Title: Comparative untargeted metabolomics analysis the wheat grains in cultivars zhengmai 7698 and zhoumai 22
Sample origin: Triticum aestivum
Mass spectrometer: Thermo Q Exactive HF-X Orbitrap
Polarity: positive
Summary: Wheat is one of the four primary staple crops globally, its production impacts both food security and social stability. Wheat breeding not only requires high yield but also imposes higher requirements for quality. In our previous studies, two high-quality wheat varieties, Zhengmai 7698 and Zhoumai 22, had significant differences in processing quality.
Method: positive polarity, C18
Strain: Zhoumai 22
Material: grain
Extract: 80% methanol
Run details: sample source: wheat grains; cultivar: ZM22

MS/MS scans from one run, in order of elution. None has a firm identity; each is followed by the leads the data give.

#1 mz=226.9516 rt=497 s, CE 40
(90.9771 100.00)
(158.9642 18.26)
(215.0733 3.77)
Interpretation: Reads as salt cluster ion (C3H3O6Na4+).

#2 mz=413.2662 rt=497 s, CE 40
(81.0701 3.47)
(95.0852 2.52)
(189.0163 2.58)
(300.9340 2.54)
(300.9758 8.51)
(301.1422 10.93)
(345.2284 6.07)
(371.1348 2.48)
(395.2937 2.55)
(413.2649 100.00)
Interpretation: Small ions: 95.0852 C7H11+, 81.0701 C6H9+. No formula scored well. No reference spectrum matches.

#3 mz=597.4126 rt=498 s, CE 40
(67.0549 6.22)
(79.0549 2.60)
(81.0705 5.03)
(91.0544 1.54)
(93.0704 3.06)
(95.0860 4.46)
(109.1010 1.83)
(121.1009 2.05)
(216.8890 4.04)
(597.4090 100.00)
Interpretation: Small ions: 109.1010 C8H13+, 95.0860 C7H11+, 93.0704 C7H9+, 91.0544 C7H7+, 81.0705 C6H9+, 79.0549 C6H7+, 67.0549 C5H7+. No formula scored well. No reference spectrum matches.

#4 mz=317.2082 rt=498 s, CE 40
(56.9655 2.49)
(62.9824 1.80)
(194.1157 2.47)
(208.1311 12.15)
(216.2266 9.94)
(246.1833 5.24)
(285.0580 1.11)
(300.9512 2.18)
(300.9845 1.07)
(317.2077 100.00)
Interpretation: No formula scored well. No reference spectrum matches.

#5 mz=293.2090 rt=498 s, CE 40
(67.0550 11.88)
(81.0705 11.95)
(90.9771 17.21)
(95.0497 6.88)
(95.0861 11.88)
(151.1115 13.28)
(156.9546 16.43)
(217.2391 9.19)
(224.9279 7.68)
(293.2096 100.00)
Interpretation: Small ions: 95.0861 C7H11+, 81.0705 C6H9+, 67.0550 C5H7+. No formula scored well. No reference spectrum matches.

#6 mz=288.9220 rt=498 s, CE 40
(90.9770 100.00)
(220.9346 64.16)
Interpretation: Likely inorganic or metal-containing ion.

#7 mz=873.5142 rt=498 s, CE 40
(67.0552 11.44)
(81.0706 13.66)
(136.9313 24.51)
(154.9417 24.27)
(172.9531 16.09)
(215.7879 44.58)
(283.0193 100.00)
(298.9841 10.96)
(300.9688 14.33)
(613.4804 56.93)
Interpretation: Small ions: 81.0706 C6H9+. No formula scored well. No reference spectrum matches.

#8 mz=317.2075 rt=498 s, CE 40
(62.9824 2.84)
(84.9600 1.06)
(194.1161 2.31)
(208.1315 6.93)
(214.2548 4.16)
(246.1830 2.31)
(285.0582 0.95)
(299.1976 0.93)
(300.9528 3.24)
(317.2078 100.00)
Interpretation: Mass differences fit H2O to 299.1976. No formula scored well. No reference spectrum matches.

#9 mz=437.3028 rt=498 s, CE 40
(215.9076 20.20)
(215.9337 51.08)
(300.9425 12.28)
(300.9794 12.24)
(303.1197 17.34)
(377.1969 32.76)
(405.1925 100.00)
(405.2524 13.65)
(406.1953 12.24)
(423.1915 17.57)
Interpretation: The ion is C27H42NaO3+. This ion alone may not settle the call. The spectrum may be mixed.

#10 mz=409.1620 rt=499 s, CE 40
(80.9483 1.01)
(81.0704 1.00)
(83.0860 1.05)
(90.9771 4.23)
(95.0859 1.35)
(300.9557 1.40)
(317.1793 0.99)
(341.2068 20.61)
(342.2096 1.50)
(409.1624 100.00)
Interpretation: Small ions: 95.0859 C7H11+, 83.0860 C6H11+. No formula scored well. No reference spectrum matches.

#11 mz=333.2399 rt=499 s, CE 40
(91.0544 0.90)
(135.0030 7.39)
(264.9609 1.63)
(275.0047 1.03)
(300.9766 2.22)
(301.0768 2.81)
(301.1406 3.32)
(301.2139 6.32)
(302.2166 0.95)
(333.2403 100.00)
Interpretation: The ion is C19H34NaO3+. This ion alone may not settle the call.

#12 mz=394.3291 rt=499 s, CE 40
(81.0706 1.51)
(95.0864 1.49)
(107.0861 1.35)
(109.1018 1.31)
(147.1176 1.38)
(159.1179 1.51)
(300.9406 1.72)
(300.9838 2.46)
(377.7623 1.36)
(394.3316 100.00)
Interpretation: Small ions: 159.1179 C12H15+, 147.1176 C11H15+, 109.1018 C8H13+, 107.0861 C8H11+, 95.0864 C7H11+, 81.0706 C6H9+. No formula scored well. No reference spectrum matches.

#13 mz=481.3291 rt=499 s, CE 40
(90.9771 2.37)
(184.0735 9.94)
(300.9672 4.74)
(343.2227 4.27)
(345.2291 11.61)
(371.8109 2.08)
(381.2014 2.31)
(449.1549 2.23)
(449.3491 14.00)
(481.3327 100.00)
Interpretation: Ranked ion formulas (unconfirmed): C24H50O7P+ (score 0.47, explains 42%). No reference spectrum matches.

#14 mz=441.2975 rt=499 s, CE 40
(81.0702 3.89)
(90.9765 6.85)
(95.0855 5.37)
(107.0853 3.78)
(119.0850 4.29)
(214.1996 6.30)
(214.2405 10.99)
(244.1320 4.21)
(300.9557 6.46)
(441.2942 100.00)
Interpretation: Small ions: 107.0853 C8H11+, 95.0855 C7H11+, 81.0702 C6H9+. No formula scored well. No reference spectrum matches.

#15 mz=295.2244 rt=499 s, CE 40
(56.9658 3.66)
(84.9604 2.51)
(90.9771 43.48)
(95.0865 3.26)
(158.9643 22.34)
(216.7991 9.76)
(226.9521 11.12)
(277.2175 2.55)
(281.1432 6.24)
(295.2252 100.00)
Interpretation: No formula scored well. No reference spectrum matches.

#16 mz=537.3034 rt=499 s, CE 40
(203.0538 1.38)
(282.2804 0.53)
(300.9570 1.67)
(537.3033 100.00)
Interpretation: Tentative composition C27H46NaO9+. A better scan would help confirm this.

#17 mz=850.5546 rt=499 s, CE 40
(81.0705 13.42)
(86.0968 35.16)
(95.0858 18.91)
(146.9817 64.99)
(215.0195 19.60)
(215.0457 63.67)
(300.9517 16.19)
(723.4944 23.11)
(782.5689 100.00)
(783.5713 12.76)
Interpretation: Small ions: 95.0858 C7H11+, 86.0968 C5H12N+, 81.0705 C6H9+. No formula scored well. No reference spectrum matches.

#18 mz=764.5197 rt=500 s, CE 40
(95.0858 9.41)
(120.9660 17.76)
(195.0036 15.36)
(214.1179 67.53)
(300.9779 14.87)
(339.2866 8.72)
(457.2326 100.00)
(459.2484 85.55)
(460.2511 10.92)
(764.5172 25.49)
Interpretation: Small ions: 95.0858 C7H11+. No formula scored well. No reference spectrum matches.

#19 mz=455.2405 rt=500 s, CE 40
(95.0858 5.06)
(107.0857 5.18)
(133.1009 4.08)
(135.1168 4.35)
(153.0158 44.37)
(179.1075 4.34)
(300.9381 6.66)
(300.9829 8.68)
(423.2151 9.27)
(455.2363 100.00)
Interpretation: Mass differences fit CH4O to 423.2151. Small ions: 135.1168 C10H15+, 107.0857 C8H11+, 95.0858 C7H11+. No formula scored well. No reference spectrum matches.

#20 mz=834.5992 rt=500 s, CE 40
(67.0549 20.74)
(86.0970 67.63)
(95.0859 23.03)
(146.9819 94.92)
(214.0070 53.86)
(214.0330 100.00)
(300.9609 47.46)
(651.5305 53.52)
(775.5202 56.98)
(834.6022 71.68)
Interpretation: Tentative composition C46H86NNaO8P+.
Assigned peaks: 67.0549 C5H7+; 86.0970 C5H12N+; 95.0859 C7H11+; 146.9819 C2H5NaO4P+; 834.6022 C46H86NNaO8P+ precursor

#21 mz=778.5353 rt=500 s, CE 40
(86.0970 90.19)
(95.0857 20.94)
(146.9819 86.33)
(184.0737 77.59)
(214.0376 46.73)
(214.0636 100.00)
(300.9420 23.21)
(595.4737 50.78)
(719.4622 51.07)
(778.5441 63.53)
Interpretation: Mass differences fit C3H9N to 719.4622. Small ions: 95.0857 C7H11+, 86.0970 C5H12N+. No formula scored well. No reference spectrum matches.

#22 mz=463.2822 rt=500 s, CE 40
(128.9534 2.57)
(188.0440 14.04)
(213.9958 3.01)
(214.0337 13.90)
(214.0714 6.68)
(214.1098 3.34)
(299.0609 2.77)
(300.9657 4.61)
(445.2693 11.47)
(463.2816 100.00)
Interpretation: Likely siloxane background ion. A better scan would help confirm this. The spectrum may be mixed.

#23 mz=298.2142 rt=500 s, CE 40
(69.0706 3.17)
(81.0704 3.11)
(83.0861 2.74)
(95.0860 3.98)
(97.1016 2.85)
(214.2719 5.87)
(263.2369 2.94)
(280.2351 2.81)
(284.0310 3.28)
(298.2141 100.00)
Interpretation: Tentative composition C18H29NNaO+. This ion alone may not settle the call.
Assigned peaks: 69.0706 C5H9+; 81.0704 C6H9+; 83.0861 C6H11+; 95.0860 C7H11+; 97.1016 C7H13+; 298.2141 C18H29NNaO+ precursor

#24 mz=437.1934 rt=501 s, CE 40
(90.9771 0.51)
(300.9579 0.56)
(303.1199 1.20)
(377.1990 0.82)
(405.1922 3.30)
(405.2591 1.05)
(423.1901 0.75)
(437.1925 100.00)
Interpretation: Tentative composition C24H30NaO6+. A better scan would help confirm this. The spectrum may be mixed.

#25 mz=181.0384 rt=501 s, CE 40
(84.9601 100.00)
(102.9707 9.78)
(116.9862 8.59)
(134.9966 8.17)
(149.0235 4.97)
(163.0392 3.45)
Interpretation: Likely inorganic or metal-containing ion.

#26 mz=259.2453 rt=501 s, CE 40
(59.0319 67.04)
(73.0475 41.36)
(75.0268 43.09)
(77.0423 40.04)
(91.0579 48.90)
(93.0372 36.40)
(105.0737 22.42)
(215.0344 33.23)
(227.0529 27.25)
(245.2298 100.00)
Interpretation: No formula scored well. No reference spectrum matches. The spectrum may be mixed.

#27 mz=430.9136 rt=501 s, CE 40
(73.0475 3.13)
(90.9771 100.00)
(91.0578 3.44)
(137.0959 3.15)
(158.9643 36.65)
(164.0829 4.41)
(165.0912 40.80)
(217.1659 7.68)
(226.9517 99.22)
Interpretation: Likely inorganic or metal-containing ion.

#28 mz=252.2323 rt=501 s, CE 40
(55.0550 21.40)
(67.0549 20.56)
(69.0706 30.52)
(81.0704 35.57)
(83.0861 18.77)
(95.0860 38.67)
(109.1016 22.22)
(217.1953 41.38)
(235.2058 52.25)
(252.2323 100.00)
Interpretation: Tentatively the lipid FA 16:2 amide (C16H29NO, [M+H]+).
Assigned peaks: 55.0550 C4H7+; 67.0549 C5H7+; 69.0706 C5H9+; 81.0704 C6H9+; 83.0861 C6H11+; 95.0860 C7H11+; 109.1016 C8H13+; 217.1953 C16H25+; 235.2058 C16H27O+; 252.2323 C16H30NO+ precursor

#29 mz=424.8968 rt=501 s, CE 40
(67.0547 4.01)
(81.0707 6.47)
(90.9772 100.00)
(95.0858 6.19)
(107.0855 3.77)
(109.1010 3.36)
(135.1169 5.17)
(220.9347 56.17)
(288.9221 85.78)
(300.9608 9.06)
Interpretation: Small ions: 135.1169 C10H15+, 95.0858 C7H11+, 81.0707 C6H9+. No formula scored well. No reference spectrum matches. The spectrum may be mixed.

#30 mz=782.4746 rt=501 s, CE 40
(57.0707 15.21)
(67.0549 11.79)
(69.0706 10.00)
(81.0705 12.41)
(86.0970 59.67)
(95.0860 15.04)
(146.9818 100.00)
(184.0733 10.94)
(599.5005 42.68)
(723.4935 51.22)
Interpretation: Small ions: 95.0860 C7H11+, 86.0970 C5H12N+, 81.0705 C6H9+, 69.0706 C5H9+, 67.0549 C5H7+. No formula scored well. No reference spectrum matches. The spectrum may be mixed.

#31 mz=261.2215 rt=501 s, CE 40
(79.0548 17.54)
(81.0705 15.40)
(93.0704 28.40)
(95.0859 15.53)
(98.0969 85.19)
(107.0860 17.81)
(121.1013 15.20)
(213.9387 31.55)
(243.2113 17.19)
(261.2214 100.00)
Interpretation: The ion is C18H29O+. The spectrum may be mixed.
Assigned peaks: 79.0548 C6H7+; 81.0705 C6H9+; 93.0704 C7H9+; 95.0859 C7H11+; 107.0860 C8H11+; 121.1013 C9H13+; 243.2113 C18H27+; 261.2214 C18H29O+ precursor

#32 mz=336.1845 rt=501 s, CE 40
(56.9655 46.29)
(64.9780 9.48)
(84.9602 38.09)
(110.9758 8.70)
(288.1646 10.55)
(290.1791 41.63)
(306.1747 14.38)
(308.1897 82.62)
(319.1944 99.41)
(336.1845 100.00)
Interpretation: Reads as calcium adduct ion (CaC17H30NO3+).

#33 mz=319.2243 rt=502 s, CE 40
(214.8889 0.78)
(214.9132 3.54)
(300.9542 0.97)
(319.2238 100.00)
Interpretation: The ion is C18H32NaO3+. This ion alone may not settle the call.

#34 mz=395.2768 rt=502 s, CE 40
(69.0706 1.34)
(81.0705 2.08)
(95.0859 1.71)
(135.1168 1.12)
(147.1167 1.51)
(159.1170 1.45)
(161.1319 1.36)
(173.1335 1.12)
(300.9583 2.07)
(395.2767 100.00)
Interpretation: Small ions: 173.1335 C13H17+, 159.1170 C12H15+, 147.1167 C11H15+, 135.1168 C10H15+, 95.0859 C7H11+, 81.0705 C6H9+, 69.0706 C5H9+. No formula scored well. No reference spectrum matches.
